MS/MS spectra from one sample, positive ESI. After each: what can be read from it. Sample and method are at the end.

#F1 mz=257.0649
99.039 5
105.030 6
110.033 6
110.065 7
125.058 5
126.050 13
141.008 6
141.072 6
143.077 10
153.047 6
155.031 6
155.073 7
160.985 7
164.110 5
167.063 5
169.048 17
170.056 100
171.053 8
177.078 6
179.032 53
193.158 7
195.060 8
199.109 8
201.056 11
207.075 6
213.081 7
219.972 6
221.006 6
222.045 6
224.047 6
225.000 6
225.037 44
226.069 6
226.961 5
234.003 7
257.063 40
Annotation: Ion formula C11H13O7+; adduct and structure open. A better scan would help confirm this. Retention time: 0.4 min.
Peaks:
- 125.058 = C7H9O2+
- 169.048 = C8H9O4+
- 179.032 = C9H7O4+
- 225.037 = C10H9O6+
- 257.063 = C11H13O7+ precursor

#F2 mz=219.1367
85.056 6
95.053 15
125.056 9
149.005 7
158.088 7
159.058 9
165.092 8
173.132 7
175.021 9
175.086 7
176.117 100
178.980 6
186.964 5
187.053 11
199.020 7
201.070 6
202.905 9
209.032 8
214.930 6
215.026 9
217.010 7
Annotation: Candidate ion formulas, none certain: C14H19O2+, score 0.12. Retention time: 0.7 min.

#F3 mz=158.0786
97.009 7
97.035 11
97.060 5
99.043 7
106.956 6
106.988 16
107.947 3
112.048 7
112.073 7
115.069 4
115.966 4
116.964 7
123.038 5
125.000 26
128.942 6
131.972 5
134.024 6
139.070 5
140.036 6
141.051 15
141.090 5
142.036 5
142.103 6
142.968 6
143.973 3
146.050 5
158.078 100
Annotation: Losses from the precursor: NH3 to 141.051, CH2O2 to 112.073. Retention time: 0.8 min.

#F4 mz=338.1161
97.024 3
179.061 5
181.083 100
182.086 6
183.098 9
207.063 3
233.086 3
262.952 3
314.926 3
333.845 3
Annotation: Candidate ion formulas, none certain: C16H18F2N3OS+, score 0.85; C15H20N3O4S+, score 0.14. If right, neutral C16H17F2N3OS, [M+H]+. Assuming C16H18F2N3OS+: main product ions: 183.098 C11H13F2+, 181.083 C11H11F2+. Retention time: 1.8 min.

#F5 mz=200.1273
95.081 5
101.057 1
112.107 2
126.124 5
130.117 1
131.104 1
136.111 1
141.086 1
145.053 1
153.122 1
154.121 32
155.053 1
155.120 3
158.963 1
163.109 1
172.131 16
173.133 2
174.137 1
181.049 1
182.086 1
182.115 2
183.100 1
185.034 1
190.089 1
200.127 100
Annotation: Tentative composition C10H18NO3+. Likely class: Carboxylic acids and derivatives. A better scan would help confirm this. Retention time: 3.1 min.
Peaks:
- 154.121 = C9H16NO+
- 172.131 = C9H18NO2+
- 200.127 = C10H18NO3+ precursor

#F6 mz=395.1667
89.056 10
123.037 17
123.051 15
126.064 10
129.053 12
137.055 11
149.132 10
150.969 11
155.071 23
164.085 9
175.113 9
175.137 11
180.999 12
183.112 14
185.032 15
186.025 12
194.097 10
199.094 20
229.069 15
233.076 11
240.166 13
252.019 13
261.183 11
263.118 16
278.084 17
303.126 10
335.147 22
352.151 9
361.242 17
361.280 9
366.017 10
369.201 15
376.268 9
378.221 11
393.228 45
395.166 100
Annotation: Losses from the precursor: C2H4O2 to 335.147. Small ions: 149.132 C11H17+. Retention time: 4.0 min.

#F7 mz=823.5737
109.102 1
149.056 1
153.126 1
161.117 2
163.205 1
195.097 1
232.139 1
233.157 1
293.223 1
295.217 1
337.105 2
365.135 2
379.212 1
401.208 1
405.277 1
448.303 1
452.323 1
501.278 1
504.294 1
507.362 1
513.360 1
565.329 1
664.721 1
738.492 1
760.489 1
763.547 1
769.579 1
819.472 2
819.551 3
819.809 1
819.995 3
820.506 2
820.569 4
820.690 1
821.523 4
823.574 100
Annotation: Losses from the precursor: C2H4O2 to 763.547. Small ions: 109.102 C8H13+. Retention time: 5.4 min.

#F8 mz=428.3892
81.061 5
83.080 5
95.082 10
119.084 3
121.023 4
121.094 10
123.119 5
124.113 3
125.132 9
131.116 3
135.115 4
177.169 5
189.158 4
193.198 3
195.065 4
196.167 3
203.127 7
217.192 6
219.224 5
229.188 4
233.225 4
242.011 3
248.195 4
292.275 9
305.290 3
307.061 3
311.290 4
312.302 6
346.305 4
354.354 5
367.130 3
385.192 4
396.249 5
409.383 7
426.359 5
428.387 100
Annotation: Tentative composition C29H50NO+. This ion alone may not settle the call. Retention time: 6.6 min.

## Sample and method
Source: Homo sapiens
Acquired on: maXis
Clinical group: healthy
Material: skin
Title: DrugMetabolism
Tags: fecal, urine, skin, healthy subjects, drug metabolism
